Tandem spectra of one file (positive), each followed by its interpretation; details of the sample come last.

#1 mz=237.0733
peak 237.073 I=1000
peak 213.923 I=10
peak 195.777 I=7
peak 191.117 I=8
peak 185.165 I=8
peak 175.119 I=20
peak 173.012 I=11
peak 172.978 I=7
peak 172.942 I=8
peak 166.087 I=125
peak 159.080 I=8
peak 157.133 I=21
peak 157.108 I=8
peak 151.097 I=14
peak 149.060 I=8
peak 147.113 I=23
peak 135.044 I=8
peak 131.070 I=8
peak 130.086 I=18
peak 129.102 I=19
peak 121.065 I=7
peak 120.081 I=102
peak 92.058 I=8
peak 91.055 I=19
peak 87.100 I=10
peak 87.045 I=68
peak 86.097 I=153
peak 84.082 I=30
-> By mass alone: 130.086 C6H12NO2+, 129.102 C6H13N2O+, 91.055 C7H7+, 86.097 C5H12N+. Formula: undetermined. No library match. Observed at 163 s.

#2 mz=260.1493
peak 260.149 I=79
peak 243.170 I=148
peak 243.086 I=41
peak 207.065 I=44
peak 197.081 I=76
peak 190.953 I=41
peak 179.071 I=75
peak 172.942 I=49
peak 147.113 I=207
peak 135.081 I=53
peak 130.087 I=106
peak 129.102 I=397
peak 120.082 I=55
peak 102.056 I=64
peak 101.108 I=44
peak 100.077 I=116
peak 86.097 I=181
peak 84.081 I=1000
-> Assigned ions: 86.097 C5H12N+, 84.081 C5H10N+. Ion C12H22NO5+, likely [M+H]+ of C12H21NO5; structure open. Estimated probability 0.85. Observed at 164 s.

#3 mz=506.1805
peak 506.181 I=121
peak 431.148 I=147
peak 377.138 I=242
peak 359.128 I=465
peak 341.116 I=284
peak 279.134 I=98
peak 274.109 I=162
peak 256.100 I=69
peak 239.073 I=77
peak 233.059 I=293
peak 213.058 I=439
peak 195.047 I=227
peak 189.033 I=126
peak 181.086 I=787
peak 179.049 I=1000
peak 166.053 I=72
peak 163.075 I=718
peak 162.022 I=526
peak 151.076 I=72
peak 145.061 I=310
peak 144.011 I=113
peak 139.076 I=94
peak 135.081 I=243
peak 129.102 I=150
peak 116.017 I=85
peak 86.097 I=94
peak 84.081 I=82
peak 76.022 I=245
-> Precursor loses C2H5NO2 to 431.148, C5H7NO3 to 377.138. By mass alone: 151.076 C9H11O2+, 145.061 C5H9N2O3+, 139.076 C8H11O2+, 135.081 C9H11O+, 129.102 C6H13N2O+, 86.097 C5H12N+, 84.081 C5H10N+. Ranked ion formulas (unconfirmed): C20H32N3O10S+ (score 0.11, explains 96%). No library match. Observed at 164 s.

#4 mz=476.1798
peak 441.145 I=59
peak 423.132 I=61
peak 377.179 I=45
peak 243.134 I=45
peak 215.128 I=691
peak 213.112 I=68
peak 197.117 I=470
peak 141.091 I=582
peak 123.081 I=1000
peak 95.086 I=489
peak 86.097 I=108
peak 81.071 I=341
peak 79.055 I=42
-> By mass alone: 141.091 C8H13O2+, 123.081 C8H11O+, 95.086 C7H11+, 86.097 C5H12N+, 81.071 C6H9+. Formula: undetermined. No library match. Observed at 164 s.

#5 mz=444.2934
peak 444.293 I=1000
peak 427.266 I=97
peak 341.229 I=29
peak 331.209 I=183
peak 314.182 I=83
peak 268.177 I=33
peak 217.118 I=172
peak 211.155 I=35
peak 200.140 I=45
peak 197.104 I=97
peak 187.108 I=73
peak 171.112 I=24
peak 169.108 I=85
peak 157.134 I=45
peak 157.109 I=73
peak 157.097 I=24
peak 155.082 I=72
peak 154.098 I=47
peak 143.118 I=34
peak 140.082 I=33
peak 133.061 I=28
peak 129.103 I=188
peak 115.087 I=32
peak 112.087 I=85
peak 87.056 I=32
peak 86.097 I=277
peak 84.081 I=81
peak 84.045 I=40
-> Tentative composition C19H38N7O5+. Estimated probability 0.59. Observed at 174 s.

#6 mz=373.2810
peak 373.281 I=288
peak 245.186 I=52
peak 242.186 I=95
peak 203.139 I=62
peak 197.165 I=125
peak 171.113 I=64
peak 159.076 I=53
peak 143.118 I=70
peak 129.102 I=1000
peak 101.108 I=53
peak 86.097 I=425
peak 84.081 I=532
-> Fragments: 197.165 C11H21N2O+, 129.102 C6H13N2O+, 86.097 C5H12N+, 84.081 C5H10N+. [M+H]+ of C18H36N4O4; a weak lead is Leu-Lys-Leu, CC(C)CC(N)C(=O)NC(CCCCN)C(=O)NC(CC(C)C)C(=O)O or something close to it. Estimated probability 0.51. Observed at 175 s.

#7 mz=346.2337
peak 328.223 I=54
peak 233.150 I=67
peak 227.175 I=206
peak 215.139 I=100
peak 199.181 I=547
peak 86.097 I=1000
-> [M+H]+ of C16H31N3O5; a weak lead is Leu-Leu-Thr, CC(C)CC(N)C(=O)NC(CC(C)C)C(=O)NC(C(=O)O)C(C)O or something close to it. Estimated probability 0.50. Observed at 177 s.

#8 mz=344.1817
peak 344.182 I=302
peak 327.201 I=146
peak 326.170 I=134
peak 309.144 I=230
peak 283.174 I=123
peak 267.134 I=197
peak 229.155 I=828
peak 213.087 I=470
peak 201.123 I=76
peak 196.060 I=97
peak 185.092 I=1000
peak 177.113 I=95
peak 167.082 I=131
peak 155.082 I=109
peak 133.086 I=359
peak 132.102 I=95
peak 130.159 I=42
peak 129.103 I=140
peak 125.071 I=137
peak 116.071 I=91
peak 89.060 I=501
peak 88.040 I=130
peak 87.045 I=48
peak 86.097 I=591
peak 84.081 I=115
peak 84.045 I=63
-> Precursor loses H2O + NH3 to 309.144. Peaks explained: 229.155 C11H21N2O3+, 185.092 C8H13N2O3+, 86.097 C5H12N+. [M+H]+ of C15H25N3O6; a weak lead is Asp-Pro-Ile, CCC(C)C(NC(=O)C1CCCN1C(=O)C(N)CC(=O)O)C(=O)O or something close to it. Estimated probability 0.52. Observed at 177 s.
Chance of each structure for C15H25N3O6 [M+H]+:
- Asp-Pro-Ile, CCC(C)C(NC(=O)C1CCCN1C(=O)C(N)CC(=O)O)C(=O)O (0.34)
- Asp-Pro-Leu, CC(C)CC(NC(=O)C1CCCN1C(=O)C(N)CC(=O)O)C(=O)O (0.16)
- other (0.50)

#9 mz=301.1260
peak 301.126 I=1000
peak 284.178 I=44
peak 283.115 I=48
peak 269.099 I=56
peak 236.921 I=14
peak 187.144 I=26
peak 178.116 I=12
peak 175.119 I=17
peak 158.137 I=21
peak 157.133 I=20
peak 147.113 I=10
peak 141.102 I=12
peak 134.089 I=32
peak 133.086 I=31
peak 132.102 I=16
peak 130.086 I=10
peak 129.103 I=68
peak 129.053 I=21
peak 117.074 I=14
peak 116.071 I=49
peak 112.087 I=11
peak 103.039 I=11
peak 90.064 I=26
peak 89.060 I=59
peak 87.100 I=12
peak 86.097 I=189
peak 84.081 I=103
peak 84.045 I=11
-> Precursor loses H2O to 283.115, CH4O to 269.099. By mass alone: 133.086 C6H13O3+, 132.102 C6H14NO2+, 129.103 C6H13N2O+, 116.071 C5H10NO2+, 89.060 C4H9O2+, 86.097 C5H12N+, 84.081 C5H10N+, 84.045 C4H6NO+. Ranked ion formulas (unconfirmed): C10H17N6O5+ (score 0.49, explains 61%). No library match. Observed at 180 s.

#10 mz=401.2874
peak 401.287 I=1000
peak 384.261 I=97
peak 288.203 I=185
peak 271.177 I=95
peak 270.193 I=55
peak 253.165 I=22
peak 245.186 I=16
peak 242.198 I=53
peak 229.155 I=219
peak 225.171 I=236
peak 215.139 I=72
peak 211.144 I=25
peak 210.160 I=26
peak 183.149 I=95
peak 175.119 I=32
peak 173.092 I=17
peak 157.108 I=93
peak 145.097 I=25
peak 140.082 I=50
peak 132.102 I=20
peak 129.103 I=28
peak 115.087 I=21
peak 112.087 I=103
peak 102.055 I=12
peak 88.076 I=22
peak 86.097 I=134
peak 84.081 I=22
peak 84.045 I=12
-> Precursor loses NH3 to 384.261. [M+H]+ of C18H36N6O4; probably isoleucylleucylarginine, CCC(C)C(N)C(=O)NC(CC(C)C)C(=O)NC(CCCN=C(N)N)C(=O)O or a near isomer. Class: Polypeptides. Estimated probability 0.81. Observed at 182 s.

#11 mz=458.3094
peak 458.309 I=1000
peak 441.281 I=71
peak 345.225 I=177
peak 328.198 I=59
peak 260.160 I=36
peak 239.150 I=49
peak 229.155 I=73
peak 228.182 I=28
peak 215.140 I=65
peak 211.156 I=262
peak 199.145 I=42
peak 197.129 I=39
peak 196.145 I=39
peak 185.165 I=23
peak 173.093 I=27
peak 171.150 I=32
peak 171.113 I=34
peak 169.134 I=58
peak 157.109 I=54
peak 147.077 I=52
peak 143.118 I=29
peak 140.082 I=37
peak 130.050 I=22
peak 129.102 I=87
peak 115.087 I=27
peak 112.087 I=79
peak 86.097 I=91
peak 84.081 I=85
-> By mass alone: 171.113 C8H15N2O2+, 169.134 C9H17N2O+, 157.109 C6H13N4O+, 147.077 C5H11N2O3+, 140.082 C6H10N3O+, 129.102 C6H13N2O+, 112.087 C5H10N3+, 86.097 C5H12N+. Formula: undetermined. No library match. Observed at 184 s.

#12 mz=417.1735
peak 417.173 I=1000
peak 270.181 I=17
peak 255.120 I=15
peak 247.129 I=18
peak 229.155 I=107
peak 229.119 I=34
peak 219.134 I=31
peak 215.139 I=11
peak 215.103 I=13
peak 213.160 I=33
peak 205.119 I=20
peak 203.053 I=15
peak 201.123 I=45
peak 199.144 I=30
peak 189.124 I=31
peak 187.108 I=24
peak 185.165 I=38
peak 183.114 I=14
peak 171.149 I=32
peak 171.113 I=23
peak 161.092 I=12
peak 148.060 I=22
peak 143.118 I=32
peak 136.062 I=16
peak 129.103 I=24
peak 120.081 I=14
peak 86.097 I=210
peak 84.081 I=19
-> By mass alone: 171.149 C9H19N2O+, 171.113 C8H15N2O2+, 143.118 C7H15N2O+, 136.062 C5H6N5+, 129.103 C6H13N2O+, 120.081 C8H10N+, 86.097 C5H12N+, 84.081 C5H10N+. Formula: undetermined. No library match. Observed at 187 s.

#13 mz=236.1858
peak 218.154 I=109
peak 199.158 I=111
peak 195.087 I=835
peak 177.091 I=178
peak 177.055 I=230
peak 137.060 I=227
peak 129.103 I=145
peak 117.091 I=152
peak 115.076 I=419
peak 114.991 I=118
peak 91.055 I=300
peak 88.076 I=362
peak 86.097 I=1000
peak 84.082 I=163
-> Main product ions: 115.076 C6H11O2+, 86.097 C5H12N+. Tentative composition C11H26NO4+. Estimated probability 0.64. Observed at 189 s.

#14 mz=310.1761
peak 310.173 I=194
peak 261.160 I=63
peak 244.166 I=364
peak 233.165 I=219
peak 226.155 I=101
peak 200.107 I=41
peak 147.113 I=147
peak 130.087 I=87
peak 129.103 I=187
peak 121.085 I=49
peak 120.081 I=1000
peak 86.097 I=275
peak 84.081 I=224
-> Ion C15H24N3O4+, likely [M+H]+ of C15H23N3O4; structure open. Estimated probability 0.83. Observed at 194 s.

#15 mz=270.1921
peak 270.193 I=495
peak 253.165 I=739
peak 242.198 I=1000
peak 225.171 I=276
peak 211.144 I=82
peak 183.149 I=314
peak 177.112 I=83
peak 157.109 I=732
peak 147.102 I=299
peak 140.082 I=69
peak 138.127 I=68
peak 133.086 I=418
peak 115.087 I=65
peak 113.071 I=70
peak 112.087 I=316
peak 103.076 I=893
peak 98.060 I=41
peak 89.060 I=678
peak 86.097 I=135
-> Precursor loses CO to 242.198, CH3NO to 225.171. Ion C12H24N5O2+, likely [M+H]+ of C12H23N5O2; structure open. Estimated probability 0.73. Observed at 196 s.
Chance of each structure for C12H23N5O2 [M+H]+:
- cyclo(L-Leu-Arg), CC(C)CC1NC(=O)C(CCCNC(=N)N)NC1=O (0.10)
- other (0.90)

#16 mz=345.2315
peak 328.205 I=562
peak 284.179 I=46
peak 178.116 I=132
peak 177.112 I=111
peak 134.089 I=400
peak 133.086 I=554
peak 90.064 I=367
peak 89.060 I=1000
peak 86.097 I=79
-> Precursor loses NH3 to 328.205. [M+NH4]+ of C14H30O8, probably heptaethylene glycol, OCCOCCOCCOCCOCCOCCOCCO. The selected precursor is its M+1 isotope peak. Estimated probability 0.89. Observed at 197 s.

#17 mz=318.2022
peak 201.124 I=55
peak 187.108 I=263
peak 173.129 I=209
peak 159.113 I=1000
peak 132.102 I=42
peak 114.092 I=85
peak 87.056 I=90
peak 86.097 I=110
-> Ion C14H28N3O5+, likely [M+H]+ of C14H27N3O5; structure open. Class: Carboxylic acids and derivatives. Estimated probability 0.99. Observed at 201 s.
Chance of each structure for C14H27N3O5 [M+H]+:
- Ser-Val-Leu, CC(C)CC(NC(=O)C(NC(=O)C(N)CO)C(C)C)C(=O)O (0.25)
- Ser-Val-Ile, CCC(C)C(NC(=O)C(NC(=O)C(N)CO)C(C)C)C(=O)O (0.12)
- other (0.63)

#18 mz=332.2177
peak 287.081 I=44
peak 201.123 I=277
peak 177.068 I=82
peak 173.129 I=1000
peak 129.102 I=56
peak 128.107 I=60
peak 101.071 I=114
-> Fragment formulas: 201.123 C9H17N2O3+, 173.129 C8H17N2O2+, 129.102 C6H13N2O+, 128.107 C7H14NO+, 101.071 C4H9N2O+. Ion C15H30N3O5+, likely [M+H]+ of C15H29N3O5; structure open. Estimated probability 0.97. Observed at 202 s.
Chance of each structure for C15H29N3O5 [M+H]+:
- Thr-Val-Leu, CC(C)CC(NC(=O)C(NC(=O)C(N)C(C)O)C(C)C)C(=O)O (0.21)
- Thr-Val-Ile, CCC(C)C(NC(=O)C(NC(=O)C(N)C(C)O)C(C)C)C(=O)O (0.09)
- other (0.70)

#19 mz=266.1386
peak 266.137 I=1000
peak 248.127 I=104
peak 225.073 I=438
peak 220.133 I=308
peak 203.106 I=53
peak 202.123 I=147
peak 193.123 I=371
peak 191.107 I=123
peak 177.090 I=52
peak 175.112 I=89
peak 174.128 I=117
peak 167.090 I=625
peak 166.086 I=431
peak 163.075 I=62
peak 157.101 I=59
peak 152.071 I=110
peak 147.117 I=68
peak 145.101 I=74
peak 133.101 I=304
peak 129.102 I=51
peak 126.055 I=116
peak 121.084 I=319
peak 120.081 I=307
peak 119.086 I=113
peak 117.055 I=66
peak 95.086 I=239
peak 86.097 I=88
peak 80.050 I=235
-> Precursor loses CH2O2 to 220.133, CH2O2 + H2O to 202.123, C2H5NO2 to 191.107, C6H10O4 to 120.081. By mass alone: 174.128 C12H16N+, 152.071 C8H10NO2+, 133.101 C10H13+, 126.055 C6H8NO2+, 120.081 C8H10N+, 119.086 C9H11+, 95.086 C7H11+, 80.050 C5H6N+. Formula: undetermined. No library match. Observed at 203 s.

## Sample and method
Organism or sample type: Pseudo-nitzschia australis
Mass spectrometer: Q Exactive
Sample: extract: 20% methanol; method: Q Exactive, positive mode, top5 DDA; material: cell extract
Project: Pseudonitzschia Cell Extracts 191228
